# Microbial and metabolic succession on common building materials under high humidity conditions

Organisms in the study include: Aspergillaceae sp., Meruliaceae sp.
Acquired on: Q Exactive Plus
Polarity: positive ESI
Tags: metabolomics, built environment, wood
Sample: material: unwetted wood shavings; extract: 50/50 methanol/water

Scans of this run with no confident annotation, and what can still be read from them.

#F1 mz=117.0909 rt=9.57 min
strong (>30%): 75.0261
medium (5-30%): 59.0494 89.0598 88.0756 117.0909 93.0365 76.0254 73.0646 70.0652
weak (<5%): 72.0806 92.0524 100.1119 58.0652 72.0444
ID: Composition C6H13O2+; not identified further. May be an in-source fragment. Some main peaks are unassigned, so the spectrum may be mixed.

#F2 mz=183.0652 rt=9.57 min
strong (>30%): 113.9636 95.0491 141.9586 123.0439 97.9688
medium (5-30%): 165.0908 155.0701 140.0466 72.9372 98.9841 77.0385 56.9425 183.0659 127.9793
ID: Ion C9H11O4+, likely [M+H]+ of C9H10O4; structure open. Some main peaks are unassigned, so the spectrum may be mixed.

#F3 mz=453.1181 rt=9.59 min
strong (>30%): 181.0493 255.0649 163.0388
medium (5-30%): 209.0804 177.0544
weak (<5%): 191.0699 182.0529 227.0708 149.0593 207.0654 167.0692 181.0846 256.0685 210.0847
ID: Best ion formula, uncertain: C24H21O9+. Estimated probability 0.68.
Fragment ions: 163.0388: C9H7O3+; 177.0544: C10H9O3+; 181.0493: C9H9O4+; 191.0699: C11H11O3+; 209.0804: C11H13O4+; 255.0649: C15H11O4+

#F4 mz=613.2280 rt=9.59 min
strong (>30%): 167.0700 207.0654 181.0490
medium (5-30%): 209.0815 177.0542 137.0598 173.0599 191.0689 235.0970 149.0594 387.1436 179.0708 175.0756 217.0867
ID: Ion C32H37O12+, likely [M+H]+ of C32H36O12; structure open. Estimated probability 0.76.
Fragment ions: 137.0598: C8H9O2+; 149.0594: C9H9O2+; 167.0700: C9H11O3+; 173.0599: C11H9O2+; 175.0756: C11H11O2+; 177.0542: C10H9O3+; 179.0708: C10H11O3+; 181.0490: C9H9O4+; 207.0654: C11H11O4+; 209.0815: C11H13O4+; 217.0867: C13H13O3+; 235.0970: C13H15O4+; 387.1436: C21H23O7+

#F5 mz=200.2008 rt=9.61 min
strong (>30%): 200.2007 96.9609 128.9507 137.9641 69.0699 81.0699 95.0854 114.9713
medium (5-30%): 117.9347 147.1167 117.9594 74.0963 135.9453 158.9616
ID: Best ion formula, uncertain: C12H26NO+. A better scan would help confirm this. Some main peaks are unassigned, so the spectrum may be mixed.

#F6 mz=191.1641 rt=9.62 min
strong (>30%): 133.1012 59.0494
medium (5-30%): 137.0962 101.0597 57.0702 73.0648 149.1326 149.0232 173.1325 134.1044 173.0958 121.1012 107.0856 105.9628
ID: Ion C10H23O3+, likely [M+H]+ of C10H22O3; structure open. Some main peaks are unassigned, so the spectrum may be mixed.

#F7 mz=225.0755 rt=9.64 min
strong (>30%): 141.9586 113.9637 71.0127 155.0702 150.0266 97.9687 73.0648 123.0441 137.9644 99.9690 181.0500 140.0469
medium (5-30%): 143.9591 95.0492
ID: Ion C11H13O5+, likely [M+H]+ of C11H12O5; structure open. Some main peaks are unassigned, so the spectrum may be mixed.

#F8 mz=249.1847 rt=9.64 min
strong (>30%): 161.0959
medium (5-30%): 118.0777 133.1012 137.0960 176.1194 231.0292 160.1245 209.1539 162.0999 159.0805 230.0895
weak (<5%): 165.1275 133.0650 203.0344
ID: Ion C16H25O2+, likely [M+H]+ of C16H24O2; structure open. Estimated probability 0.74.
Fragment ions: 118.0777: C9H10+•; 133.1012: C10H13+; 137.0960: C9H13O+; 161.0959: C11H13O+ (loss of C5H12O); 165.1275: C11H17O+ (loss of C5H8O); 209.1539: C13H21O2+ (loss of C3H4)

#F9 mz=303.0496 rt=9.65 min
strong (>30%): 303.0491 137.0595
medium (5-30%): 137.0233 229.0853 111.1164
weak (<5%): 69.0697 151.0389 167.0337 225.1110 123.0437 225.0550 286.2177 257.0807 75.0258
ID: Best ion formula, uncertain: C15H11O7+.

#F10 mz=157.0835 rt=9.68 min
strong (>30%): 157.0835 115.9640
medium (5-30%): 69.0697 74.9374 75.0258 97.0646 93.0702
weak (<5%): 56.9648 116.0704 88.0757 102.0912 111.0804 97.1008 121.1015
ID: Best ion formula, uncertain: C6H14NaO3+. This ion alone may not settle the call.

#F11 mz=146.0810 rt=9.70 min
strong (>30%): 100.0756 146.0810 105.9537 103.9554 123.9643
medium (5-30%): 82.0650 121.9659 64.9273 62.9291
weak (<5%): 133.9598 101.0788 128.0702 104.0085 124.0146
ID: Best ion formula, uncertain: C6H12NO3+.

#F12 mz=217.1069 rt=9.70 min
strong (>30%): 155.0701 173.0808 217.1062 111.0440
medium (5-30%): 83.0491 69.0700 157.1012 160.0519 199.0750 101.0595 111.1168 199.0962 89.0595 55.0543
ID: Tentatively Lactone G (AA-DEG), O=C1CCCCC(=O)OCCOCCO1 or a related isomer (C10H16O5, [M+H]+). Estimated probability 0.65.
Candidates, with the chance of each: Lactone G (AA-DEG), O=C1CCCCC(=O)OCCOCCO1 as [M+H]+ 0.46; bis(2-hydroxyethyl) hexanedioate, O=C(CCCCC(=O)OCCO)OCCO as [M+H-H2O]+ 0.07; 6-[2-(2-hydroxyethoxy)ethoxy]-6-oxohexanoic acid, O=C(O)CCCCC(=O)OCCOCCO as [M+H-H2O]+ 0.06; other 0.41
Fragment ions: 55.0543: C4H7+; 69.0700: C5H9+; 83.0491: C5H7O+; 89.0595: C4H9O2+; 101.0595: C5H9O2+; 111.0440: C6H7O2+; 111.1168: C8H15+; 155.0701: C8H11O3+ (loss of C2H6O2); 173.0808: C8H13O4+ (loss of C2H4O); 199.0962: C10H15O4+ (loss of H2O); 217.1062: C10H17O5+ (precursor)

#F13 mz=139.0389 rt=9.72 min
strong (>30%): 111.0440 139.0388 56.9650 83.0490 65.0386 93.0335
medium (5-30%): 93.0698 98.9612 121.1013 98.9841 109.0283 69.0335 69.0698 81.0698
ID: [M+H]+ of C7H6O3; best candidate, uncertain: 3,4-Dihydroxybenzaldehyde, O=Cc1ccc(O)c(O)c1. Estimated probability 0.58.
Candidates for C7H6O3 [M+H]+, with the chance of each: 3,4-Dihydroxybenzaldehyde, O=Cc1ccc(O)c(O)c1 0.58; 2,3-Dihydroxybenzaldehyde, O=Cc1cccc(O)c1O 0.06; 2,5-Dihydroxybenzaldehyde, O=Cc1cc(O)ccc1O 0.04; other 0.32
Fragment ions: 65.0386: C5H5+ (loss of C2H2O3); 69.0335: C4H5O+ (loss of C3H2O2); 83.0490: C5H7O+ (loss of C2O2); 93.0335: C6H5O+ (loss of CH2O2); 109.0283: C6H5O2+ (loss of CH2O); 111.0440: C6H7O2+ (loss of CO); 139.0388: C7H7O3+ (precursor)

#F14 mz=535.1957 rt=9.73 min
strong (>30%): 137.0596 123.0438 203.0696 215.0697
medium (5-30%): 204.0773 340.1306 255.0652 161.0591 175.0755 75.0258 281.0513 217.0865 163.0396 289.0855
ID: Best ion formula, uncertain: C30H31O9+. Estimated probability 0.58.
Fragment ions: 123.0438: C7H7O2+; 137.0596: C8H9O2+; 161.0591: C10H9O2+; 163.0396: C9H7O3+; 175.0755: C11H11O2+; 203.0696: C12H11O3+; 204.0773: C12H12O3+•; 215.0697: C13H11O3+; 217.0865: C13H13O3+; 255.0652: C15H11O4+; 289.0855: C19H13O3+; 340.1306: C20H20O5+•

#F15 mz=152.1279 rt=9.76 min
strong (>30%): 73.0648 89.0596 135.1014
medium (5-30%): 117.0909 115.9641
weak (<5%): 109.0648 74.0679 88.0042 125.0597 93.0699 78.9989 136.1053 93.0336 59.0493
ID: [M+NH4]+ of C6H14O3; best candidate, uncertain: 2-(2-Ethoxyethoxy)ethanol, CCOCCOCCO. Estimated probability 0.54.
Candidates for C6H14O3 [M+NH4]+, with the chance of each: 2-(2-Ethoxyethoxy)ethanol, CCOCCOCCO 0.54; other 0.46
Fragment ions: 73.0648: C4H9O+ (loss of C2H9NO2); 89.0596: C4H9O2+ (loss of C2H9NO); 117.0909: C6H13O2+ (loss of H2O + NH3); 135.1014: C6H15O3+ (loss of NH3)

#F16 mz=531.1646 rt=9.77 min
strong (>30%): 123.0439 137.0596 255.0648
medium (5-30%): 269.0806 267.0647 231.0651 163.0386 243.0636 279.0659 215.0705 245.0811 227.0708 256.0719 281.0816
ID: Best ion formula, uncertain: C30H27O9+. Estimated probability 0.57.
Candidates for C30H26O9 [M+H]+, with the chance of each: Oc1ccc(C2Oc3c(ccc(O)c3C3c4c(O)cc(O)cc4OC(c4ccc(O)cc4)C3O)CC2O)cc1 0.13; Oc1ccc(C2Oc3cc(O)ccc3C(c3cc4c(cc3O)OC(c3ccc(O)c(O)c3)C(O)C4)C2O)cc1 0.11; Oc1ccc(C2CC(c3c(O)cc4c(c3O)CC(O)C(c3ccc(O)c(O)c3)O4)c3ccc(O)cc3O2)cc1 0.06; other 0.70
Fragment ions: 123.0439: C7H7O2+; 137.0596: C8H9O2+; 163.0386: C9H7O3+; 215.0705: C13H11O3+; 227.0708: C14H11O3+; 231.0651: C13H11O4+; 243.0636: C14H11O4+; 245.0811: C14H13O4+; 255.0648: C15H11O4+; 267.0647: C16H11O4+; 269.0806: C16H13O4+; 279.0659: C17H11O4+; 281.0816: C17H13O4+

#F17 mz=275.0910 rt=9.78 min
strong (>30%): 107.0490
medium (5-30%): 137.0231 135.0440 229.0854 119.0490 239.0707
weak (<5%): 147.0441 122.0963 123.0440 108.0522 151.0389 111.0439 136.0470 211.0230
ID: Tentatively 4,2',4',alpha-Tetrahydroxydihydrochalcone, O=C(c1ccc(O)cc1O)C(O)Cc1ccc(O)cc1 or a related isomer (C15H14O5, [M+H]+). Estimated probability 0.51.
Candidates for C15H14O5 [M+H]+, with the chance of each: 4,2',4',alpha-Tetrahydroxydihydrochalcone, O=C(c1ccc(O)cc1O)C(O)Cc1ccc(O)cc1 0.35; other 0.65
Fragment ions: 107.0490: C7H7O+; 119.0490: C8H7O+; 123.0440: C7H7O2+; 135.0440: C8H7O2+; 137.0231: C7H5O3+; 147.0441: C9H7O2+; 229.0854: C14H13O3+ (loss of CH2O2); 239.0707: C15H11O3+ (loss of 2 H2O)

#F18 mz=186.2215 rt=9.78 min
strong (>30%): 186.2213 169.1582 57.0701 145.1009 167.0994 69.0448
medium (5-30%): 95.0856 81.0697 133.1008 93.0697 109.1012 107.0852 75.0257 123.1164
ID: Composition C12H28N+; not identified further. Some main peaks are unassigned, so the spectrum may be mixed.

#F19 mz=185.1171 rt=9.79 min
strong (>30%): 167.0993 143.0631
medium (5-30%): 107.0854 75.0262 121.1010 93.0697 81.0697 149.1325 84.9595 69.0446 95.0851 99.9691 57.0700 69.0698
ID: Best ion formula, uncertain: C10H17O3+. A better scan would help confirm this. Some main peaks are unassigned, so the spectrum may be mixed.

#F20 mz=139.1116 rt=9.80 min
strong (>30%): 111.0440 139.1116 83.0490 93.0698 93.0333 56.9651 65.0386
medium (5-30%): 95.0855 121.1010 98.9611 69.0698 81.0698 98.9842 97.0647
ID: Composition C9H15O+; not identified further.

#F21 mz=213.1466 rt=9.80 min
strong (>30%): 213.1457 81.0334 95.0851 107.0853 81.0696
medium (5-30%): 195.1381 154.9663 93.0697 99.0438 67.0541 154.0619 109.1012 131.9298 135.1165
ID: Ion C10H22NaO3+, likely [M+Na]+ of C10H22O3; structure open. This ion alone may not settle the call. Estimated probability 0.73.
Fragment ions: 67.0541: C5H7+; 81.0696: C6H9+; 93.0697: C7H9+; 95.0851: C7H11+; 107.0853: C8H11+; 109.1012: C8H13+; 135.1165: C10H15+ (loss of H7NaO3); 213.1457: C10H22NaO3+ (precursor)

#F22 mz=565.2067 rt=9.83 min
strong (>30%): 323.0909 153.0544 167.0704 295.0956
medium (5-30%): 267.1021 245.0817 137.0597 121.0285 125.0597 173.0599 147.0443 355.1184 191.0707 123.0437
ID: Best ion formula, uncertain: C31H33O10+. Estimated probability 0.77.
Fragment ions: 121.0285: C7H5O2+; 123.0437: C7H7O2+; 125.0597: C7H9O2+; 137.0597: C8H9O2+; 147.0443: C9H7O2+; 153.0544: C8H9O3+; 167.0704: C9H11O3+; 173.0599: C11H9O2+; 191.0707: C11H11O3+; 245.0817: C14H13O4+; 267.1021: C17H15O3+; 295.0956: C18H15O4+; 323.0909: C19H15O5+; 355.1184: C20H19O6+

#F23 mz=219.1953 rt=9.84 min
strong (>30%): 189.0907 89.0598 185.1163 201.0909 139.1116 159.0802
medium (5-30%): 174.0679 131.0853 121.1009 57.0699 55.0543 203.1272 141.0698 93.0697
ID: Best ion formula, uncertain: C12H27O3+. Some main peaks are unassigned, so the spectrum may be mixed.

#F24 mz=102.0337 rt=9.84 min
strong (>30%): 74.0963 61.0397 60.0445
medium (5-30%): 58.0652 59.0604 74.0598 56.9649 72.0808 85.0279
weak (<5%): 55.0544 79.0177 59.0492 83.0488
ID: No confident formula. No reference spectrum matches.

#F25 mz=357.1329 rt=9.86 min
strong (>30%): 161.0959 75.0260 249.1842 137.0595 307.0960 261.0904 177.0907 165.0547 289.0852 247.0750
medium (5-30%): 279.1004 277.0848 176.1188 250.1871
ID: Ion C20H21O6+, likely [M+H]+ of C20H20O6; structure open. Estimated probability 0.82.
Candidates for C20H20O6 [M+H]+, with the chance of each: Balanophonin, COc1cc(C2Oc3c(OC)cc(C=CC=O)cc3C2CO)ccc1O 0.22; Acutissimalignan b, COc1cc(C=C2C(=O)OCC2Cc2ccc(O)c(OC)c2)ccc1O 0.04; Conidendrin, COc1cc(C2c3cc(O)c(OC)cc3CC3C(=O)OCC32)ccc1O 0.03; COc1cc2c(cc1O)-c1c(OC)cc(C=CC=O)cc1C(CO)C2O 0.03; other 0.68
Fragment ions: 137.0595: C8H9O2+; 161.0959: C11H13O+; 165.0547: C9H9O3+; 176.1188: C12H16O+•; 177.0907: C11H13O2+; 247.0750: C17H11O2+; 261.0904: C18H13O2+ (loss of C2H8O4); 277.0848: C18H13O3+ (loss of C2H8O3); 279.1004: C18H15O3+ (loss of C2H6O3); 289.0852: C19H13O3+ (loss of CH8O3); 307.0960: C19H15O4+ (loss of CH6O2)

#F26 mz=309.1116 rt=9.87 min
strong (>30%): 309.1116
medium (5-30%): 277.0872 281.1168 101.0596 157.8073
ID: Ion C19H17O4+, likely [M+H]+ of C19H16O4; structure open. Estimated probability 0.70.
Fragment ions: 101.0596: C5H9O2+; 277.0872: C18H13O3+ (loss of CH4O); 281.1168: C18H17O3+ (loss of CO); 309.1116: C19H17O4+ (precursor)

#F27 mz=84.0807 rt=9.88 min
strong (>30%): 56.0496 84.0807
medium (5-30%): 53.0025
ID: Best ion formula, uncertain: C5H10N+. Estimated probability 0.72.
Fragment ions: 56.0496: C3H6N+ (loss of C2H4); 84.0807: C5H10N+ (precursor)

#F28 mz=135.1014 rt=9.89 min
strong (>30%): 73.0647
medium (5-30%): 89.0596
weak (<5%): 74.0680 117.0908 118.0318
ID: Likely 2-(2-Ethoxyethoxy)ethanol, CCOCCOCCO (C6H14O3, [M+H]+). Estimated probability 0.80.
Candidates for C6H14O3 [M+H]+, with the chance of each: 2-(2-Ethoxyethoxy)ethanol, CCOCCOCCO 0.80; other 0.20
Fragment ions: 73.0647: C4H9O+ from *CCOCC; 89.0596: C4H9O2+ (loss of C2H6O)

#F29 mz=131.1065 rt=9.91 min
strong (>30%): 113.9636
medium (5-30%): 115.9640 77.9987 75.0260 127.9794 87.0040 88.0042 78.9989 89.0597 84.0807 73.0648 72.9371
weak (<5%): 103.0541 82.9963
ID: Best ion formula, uncertain: C7H15O2+. This ion alone may not settle the call. Some main peaks are unassigned, so the spectrum may be mixed.
